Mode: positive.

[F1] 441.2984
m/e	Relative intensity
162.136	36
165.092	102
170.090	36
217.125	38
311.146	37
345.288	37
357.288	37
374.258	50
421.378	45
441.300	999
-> Fragments with one fitting formula: 165.092 C10H13O2+. It comes off at 349 s.

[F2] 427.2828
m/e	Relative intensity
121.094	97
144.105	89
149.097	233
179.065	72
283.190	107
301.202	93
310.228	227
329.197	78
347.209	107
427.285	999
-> Fragments with one fitting formula: 149.097 C10H13O+. It comes off at 354 s.

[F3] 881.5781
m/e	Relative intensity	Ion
107.086	388	C8H11+
109.100	331	C8H13+
119.083	554
121.100	544
133.100	527
135.118	325
159.118	327	C12H15+
161.133	337	C12H17+
701.515	999	C46H69O5+
702.521	409
-> Tentative composition C52H81O11+. (p = 0.53). It comes off at 366 s.

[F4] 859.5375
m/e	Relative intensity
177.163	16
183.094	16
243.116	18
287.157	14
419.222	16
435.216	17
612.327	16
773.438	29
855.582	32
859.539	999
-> No annotation. It comes off at 321 s.

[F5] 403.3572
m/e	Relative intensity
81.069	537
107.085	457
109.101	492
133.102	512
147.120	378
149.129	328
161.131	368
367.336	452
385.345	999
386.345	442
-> Ion formula C27H47O2+; adduct and structure open. It comes off at 334 s.

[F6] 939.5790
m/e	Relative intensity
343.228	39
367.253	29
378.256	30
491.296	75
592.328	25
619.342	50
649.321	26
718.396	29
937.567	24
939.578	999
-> No annotation. It comes off at 366 s.

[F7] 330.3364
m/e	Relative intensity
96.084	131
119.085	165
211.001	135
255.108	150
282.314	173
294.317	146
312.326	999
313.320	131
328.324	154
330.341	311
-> Ion formula C20H44NO2+; adduct and structure open. It comes off at 318 s.

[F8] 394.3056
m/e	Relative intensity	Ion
82.052	124
83.051	132
85.066	132
110.072	648	C5H8N3+
113.063	113
156.078	761
157.080	117
173.128	106	C8H17N2O2+
185.030	106
394.309	999	C22H40N3O3+ (precursor)
-> [M+H]+ of C22H39N3O3; a weak lead is C16:0 N-Acyl Histidine, CCCCCCCCCCCCCCCC(=O)NC(Cc1cnc[nH]1)C(=O)O or something close to it. (p = 0.56). It comes off at 267 s.

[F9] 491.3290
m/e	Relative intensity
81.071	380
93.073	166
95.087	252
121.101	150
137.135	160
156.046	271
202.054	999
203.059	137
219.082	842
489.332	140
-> Fragments with one fitting formula: 121.101 C9H13+. It comes off at 295 s.

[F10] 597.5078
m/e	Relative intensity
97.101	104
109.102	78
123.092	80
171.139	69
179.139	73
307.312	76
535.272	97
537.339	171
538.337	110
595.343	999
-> Tentative composition C36H69O6+. A better scan would help confirm this. Much of the strong signal is not assigned to this ion. It comes off at 297 s.

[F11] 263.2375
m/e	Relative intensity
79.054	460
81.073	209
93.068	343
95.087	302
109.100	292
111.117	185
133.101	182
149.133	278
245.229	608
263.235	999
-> Fragments with one fitting formula: 149.133 C11H17+, 133.101 C10H13+, 111.117 C8H15+, 109.100 C8H13+, 79.054 C6H7+. It comes off at 357 s.

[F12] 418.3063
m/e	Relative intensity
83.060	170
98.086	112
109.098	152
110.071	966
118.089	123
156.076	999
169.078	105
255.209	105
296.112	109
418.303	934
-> Fragments with one fitting formula: 110.071 C5H8N3+. Commonly read as 110.071 (histidine immonium), though other structures fit. It comes off at 261 s.

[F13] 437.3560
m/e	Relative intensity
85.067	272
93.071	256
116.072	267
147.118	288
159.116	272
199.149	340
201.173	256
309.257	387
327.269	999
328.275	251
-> Fragments with one fitting formula: 93.071 C7H9+. It comes off at 267 s.

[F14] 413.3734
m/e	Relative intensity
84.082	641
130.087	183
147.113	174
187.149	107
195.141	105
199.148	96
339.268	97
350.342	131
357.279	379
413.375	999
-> Tentative composition C24H49N2O3+. It comes off at 320 s.

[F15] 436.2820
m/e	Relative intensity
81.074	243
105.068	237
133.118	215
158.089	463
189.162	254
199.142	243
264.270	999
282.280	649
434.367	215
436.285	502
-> Unknown. It comes off at 267 s.

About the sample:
Species: Homo sapiens
MS platform: maXis
Method: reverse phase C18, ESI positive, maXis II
Clinical group: healthy
Material: feces
Extract: methanol-water (1:1)
Title: twin study
Repository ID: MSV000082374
